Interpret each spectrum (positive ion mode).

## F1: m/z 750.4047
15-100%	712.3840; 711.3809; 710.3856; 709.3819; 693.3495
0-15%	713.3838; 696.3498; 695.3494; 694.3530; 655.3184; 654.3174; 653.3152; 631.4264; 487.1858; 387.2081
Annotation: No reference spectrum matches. Candidate ion formulas, none certain: C39H60NO13+, score 0.12. RT 491 s.

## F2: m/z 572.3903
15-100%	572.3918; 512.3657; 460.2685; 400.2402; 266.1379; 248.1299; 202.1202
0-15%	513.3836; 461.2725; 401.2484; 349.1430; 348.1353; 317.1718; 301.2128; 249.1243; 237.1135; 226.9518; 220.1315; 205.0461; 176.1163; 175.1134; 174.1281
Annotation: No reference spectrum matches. No formula scored well. RT 491 s.

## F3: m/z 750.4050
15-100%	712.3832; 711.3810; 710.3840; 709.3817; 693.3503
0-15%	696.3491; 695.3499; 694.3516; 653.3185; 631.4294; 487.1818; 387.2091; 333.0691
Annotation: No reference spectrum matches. Candidate ion formulas, none certain: C39H60NO13+, score 0.21. Losses from the precursor: C4H8 to 694.3516. RT 492 s.

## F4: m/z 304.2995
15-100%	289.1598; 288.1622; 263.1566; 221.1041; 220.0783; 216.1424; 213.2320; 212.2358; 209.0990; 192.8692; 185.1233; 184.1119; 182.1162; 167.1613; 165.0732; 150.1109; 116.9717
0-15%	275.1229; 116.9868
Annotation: [M]+ of C21H38N; a weak lead is Benzododecinium, CCCCCCCCCCCC[N+](C)(C)Cc1ccccc1 or something close to it. Some main peaks are unassigned, so the spectrum may be mixed. RT 495 s.

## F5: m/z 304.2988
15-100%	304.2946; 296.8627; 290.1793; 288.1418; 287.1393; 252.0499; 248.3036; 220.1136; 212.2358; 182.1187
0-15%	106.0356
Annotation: Ion formula C21H38N+; adduct and structure open. Some main peaks are unassigned, so the spectrum may be mixed. RT 497 s.

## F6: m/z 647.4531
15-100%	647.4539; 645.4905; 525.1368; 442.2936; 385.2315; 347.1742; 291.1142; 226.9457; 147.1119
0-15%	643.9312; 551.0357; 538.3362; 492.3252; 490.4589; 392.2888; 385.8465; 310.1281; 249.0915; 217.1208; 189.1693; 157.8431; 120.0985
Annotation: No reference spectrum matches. No formula scored well. RT 497 s.

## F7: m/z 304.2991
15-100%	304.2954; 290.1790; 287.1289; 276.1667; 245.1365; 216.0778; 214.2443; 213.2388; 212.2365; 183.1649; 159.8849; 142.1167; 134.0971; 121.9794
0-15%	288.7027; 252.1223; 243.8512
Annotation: [M]+ of C21H38N; a weak lead is Benzododecinium, CCCCCCCCCCCC[N+](C)(C)Cc1ccccc1 or something close to it. Some main peaks are unassigned, so the spectrum may be mixed. RT 498 s.

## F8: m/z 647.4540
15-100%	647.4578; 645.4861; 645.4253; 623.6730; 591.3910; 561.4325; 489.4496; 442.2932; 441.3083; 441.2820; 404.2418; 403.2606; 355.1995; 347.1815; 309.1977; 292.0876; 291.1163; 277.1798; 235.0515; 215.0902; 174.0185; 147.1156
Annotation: Best ion formula, uncertain: C42H64O3P+. This scan alone may not settle the call. RT 499 s.

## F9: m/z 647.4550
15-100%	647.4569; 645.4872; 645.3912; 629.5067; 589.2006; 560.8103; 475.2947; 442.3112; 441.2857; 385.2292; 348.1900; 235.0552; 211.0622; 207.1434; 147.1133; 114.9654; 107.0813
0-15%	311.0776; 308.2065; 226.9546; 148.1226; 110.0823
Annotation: Best ion formula, uncertain: C42H64O3P+. This scan alone may not settle the call. Some main peaks are unassigned, so the spectrum may be mixed. RT 500 s.

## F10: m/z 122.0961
15-100%	122.0934; 108.0764; 107.0730; 106.0650 [C7H8N+ loss of CH4]
Annotation: [M+H]+ of C8H11N; best candidate, uncertain: N,N-Dimethylaniline, CN(C)c1ccccc1. Confidence 0.65. RT 504 s.
Candidates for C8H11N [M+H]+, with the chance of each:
- 0.65 N,N-Dimethylaniline, CN(C)c1ccccc1
- 0.35 something else

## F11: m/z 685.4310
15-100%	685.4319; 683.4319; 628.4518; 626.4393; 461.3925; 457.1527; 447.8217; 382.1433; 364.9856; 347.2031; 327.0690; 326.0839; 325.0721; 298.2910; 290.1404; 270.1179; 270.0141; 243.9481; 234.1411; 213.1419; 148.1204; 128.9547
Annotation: Best ion formula, uncertain: C42H63NaO4P+. Another ion of the same compound would help confirm this. Some main peaks are unassigned, so the spectrum may be mixed. RT 511 s.

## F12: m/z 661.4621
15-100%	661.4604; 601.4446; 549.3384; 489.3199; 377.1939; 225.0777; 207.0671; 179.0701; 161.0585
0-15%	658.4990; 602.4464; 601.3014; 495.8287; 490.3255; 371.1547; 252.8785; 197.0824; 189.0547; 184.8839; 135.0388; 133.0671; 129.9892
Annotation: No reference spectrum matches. Candidate ion formulas, none certain: C37H66NaO8+, score 0.12. Losses from the precursor: C2H4O2 to 601.4446. RT 512 s.

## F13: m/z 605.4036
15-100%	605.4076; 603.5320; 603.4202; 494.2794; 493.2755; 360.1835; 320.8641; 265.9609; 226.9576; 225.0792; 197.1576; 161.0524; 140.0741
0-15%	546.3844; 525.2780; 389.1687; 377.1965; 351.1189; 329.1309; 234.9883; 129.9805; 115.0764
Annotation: Best ion formula, uncertain: C33H58NaO8+. This scan alone may not settle the call. Some main peaks are unassigned, so the spectrum may be mixed. RT 512 s.

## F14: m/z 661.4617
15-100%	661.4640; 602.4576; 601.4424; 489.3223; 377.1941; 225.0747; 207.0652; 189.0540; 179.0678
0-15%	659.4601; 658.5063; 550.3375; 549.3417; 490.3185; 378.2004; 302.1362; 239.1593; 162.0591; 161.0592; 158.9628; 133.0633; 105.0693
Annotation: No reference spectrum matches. No formula scored well. Losses from the precursor: C2H4O2 to 601.4424. RT 513 s.

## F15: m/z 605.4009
15-100%	605.4047 [C33H58NaO8+ (precursor)]; 603.4189; 545.3789 [C31H54NaO6+ loss of C2H4O2]; 494.2821; 493.2792 [C25H42NaO8+]; 433.2532 [C23H38NaO6+]; 225.0760; 207.0658
0-15%	603.4802; 603.3545; 546.3809; 518.9432; 381.1523 [C17H26NaO8+]; 326.3063; 321.1282; 252.8785; 227.0747 [C7H15O8+]; 180.0764; 179.0685 [C8H12NaO3+]; 162.0601; 161.0583; 151.0739
Annotation: Ion C33H58NaO8+, likely [M+Na]+ of C33H58O8; structure open. This scan alone may not settle the call. Confidence 0.70. RT 513 s.

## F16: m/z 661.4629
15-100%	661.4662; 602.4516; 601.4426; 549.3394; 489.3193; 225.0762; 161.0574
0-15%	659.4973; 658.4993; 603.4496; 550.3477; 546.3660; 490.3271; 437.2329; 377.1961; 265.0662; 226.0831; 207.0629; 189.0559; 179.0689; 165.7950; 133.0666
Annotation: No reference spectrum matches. No formula scored well. Losses from the precursor: C2H4O2 to 601.4426. RT 515 s.

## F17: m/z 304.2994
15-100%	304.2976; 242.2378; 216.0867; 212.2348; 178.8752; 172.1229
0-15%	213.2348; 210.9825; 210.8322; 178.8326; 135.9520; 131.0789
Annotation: Best ion formula, uncertain: C21H38N+. Some main peaks are unassigned, so the spectrum may be mixed. RT 515 s.

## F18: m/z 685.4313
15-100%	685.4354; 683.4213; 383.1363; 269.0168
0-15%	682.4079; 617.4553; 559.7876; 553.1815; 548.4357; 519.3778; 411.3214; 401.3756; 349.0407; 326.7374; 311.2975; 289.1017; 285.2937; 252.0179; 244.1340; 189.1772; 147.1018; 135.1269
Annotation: Best ion formula, uncertain: C42H63NaO4P+. Another ion of the same compound would help confirm this. RT 518 s.

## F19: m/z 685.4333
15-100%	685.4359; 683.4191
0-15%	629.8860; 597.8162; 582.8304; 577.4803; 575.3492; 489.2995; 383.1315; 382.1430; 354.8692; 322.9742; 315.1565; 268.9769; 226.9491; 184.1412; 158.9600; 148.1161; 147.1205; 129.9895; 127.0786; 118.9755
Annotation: Best ion formula, uncertain: C42H63NaO4P+. Another ion of the same compound would help confirm this. RT 519 s.

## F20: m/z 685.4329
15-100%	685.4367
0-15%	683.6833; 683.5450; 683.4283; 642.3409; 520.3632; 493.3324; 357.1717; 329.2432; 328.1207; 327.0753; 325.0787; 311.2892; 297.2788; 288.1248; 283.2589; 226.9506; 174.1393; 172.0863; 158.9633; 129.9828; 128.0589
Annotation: Ion formula C42H63NaO4P+; adduct and structure open. Another ion of the same compound would help confirm this. RT 520 s.

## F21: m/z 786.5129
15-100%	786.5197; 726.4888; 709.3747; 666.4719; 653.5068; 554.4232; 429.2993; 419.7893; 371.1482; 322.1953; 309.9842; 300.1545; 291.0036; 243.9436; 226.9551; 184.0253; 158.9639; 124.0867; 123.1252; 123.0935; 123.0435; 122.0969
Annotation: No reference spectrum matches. No formula scored well. Losses from the precursor: C2H4O2 to 726.4888. RT 521 s.

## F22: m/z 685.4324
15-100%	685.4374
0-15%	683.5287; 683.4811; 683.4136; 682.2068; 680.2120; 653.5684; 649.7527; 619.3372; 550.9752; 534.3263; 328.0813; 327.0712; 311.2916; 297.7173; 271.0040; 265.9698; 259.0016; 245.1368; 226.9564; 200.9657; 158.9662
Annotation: Ion formula C42H63NaO4P+; adduct and structure open. Another ion of the same compound would help confirm this. RT 522 s.

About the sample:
Mass spectrometer: maXis
Material: natural product library compound MLS001075531
Method: Bruker maXis qTOF, positive ESI, C18 reversed phase LC-MS/MS
Run type: standard
Study: NIH Natural Products Library
